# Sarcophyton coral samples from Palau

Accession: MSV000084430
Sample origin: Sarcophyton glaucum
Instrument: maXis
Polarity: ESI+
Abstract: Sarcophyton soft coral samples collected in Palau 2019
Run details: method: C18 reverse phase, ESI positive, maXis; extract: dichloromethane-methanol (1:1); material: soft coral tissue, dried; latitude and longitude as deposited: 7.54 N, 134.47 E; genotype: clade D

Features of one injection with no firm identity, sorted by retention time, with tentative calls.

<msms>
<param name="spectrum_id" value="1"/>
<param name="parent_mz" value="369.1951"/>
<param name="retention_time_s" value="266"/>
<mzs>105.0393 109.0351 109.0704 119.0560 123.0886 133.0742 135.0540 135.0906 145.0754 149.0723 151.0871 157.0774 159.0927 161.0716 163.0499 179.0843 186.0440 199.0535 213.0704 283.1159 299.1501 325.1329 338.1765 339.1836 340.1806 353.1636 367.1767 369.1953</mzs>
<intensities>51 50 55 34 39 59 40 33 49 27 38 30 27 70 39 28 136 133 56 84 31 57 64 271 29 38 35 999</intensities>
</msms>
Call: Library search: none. No formula scored well. Mass differences fit CH2O to 339.1836. Fragments with one fitting formula: 151.0871 C8H11N2O+, 145.0754 C9H9N2+.

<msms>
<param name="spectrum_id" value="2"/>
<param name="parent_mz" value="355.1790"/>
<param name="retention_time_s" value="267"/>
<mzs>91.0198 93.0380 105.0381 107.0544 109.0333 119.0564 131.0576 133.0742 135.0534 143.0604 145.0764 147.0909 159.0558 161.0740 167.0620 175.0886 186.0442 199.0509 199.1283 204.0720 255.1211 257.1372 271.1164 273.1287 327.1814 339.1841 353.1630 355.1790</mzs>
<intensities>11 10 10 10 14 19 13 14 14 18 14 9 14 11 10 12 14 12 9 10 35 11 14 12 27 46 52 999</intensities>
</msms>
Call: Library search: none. No formula scored well. Fragments with one fitting formula: 145.0764 C9H9N2+, 143.0604 C9H7N2+.

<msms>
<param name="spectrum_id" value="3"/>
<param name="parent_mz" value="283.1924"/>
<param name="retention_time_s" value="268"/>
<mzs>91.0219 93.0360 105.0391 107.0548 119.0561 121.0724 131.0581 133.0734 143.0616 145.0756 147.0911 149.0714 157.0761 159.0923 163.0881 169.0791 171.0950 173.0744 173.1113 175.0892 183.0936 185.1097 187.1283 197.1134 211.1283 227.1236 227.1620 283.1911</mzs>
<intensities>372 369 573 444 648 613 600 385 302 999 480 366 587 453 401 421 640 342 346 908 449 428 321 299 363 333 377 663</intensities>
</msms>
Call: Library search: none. No formula scored well. Fragments with one fitting formula: 147.0911 C9H11N2+, 145.0756 C9H9N2+.

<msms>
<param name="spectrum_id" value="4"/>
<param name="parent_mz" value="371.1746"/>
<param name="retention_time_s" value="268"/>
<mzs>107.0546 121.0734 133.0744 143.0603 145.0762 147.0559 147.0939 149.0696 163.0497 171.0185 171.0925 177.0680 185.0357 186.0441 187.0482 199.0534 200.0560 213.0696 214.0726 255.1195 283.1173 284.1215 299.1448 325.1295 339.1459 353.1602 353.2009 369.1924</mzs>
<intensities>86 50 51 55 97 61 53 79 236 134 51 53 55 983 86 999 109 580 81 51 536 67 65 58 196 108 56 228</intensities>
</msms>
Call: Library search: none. No formula scored well. Fragments with one fitting formula: 145.0762 C9H9N2+, 143.0603 C9H7N2+.

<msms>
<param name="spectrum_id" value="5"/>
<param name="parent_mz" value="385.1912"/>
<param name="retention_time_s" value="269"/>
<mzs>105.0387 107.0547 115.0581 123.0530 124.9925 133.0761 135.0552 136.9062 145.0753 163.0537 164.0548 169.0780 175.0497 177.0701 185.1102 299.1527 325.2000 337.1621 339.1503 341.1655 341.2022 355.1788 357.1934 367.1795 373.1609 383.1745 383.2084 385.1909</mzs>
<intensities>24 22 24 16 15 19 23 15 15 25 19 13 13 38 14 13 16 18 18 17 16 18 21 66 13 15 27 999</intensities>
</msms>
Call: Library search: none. No formula scored well. Mass differences fit H2O to 367.1795, CH2O to 355.1788.

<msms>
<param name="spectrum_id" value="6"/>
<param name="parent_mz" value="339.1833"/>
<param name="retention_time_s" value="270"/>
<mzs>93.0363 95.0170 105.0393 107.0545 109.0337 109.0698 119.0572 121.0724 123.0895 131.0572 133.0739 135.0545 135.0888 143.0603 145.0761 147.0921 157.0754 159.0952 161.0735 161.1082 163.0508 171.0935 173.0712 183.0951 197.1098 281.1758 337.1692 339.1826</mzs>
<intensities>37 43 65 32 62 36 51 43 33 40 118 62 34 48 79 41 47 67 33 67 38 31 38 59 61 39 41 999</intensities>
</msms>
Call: Best ion formula, uncertain: C19H23N4O2+. A better scan would help confirm this.

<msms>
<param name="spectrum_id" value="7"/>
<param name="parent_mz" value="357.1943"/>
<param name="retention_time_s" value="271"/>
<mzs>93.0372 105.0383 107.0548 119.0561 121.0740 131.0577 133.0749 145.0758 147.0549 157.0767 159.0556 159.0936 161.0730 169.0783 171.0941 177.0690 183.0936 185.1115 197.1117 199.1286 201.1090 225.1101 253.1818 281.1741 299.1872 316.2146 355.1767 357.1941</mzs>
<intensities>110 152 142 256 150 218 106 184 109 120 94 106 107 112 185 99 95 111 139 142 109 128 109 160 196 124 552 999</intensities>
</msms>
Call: Best ion formula, uncertain: C19H25N4O3+. Another ion of the same compound would help confirm this.

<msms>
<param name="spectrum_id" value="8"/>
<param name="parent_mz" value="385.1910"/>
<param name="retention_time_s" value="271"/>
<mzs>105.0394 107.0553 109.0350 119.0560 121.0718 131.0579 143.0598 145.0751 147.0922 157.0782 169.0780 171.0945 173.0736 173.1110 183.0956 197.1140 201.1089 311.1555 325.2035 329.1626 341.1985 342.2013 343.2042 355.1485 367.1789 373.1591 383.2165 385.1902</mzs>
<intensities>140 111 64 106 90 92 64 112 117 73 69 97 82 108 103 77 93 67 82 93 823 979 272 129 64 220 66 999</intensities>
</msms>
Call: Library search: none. No formula scored well. Fragments with one fitting formula: 147.0922 C9H11N2+, 143.0598 C9H7N2+.
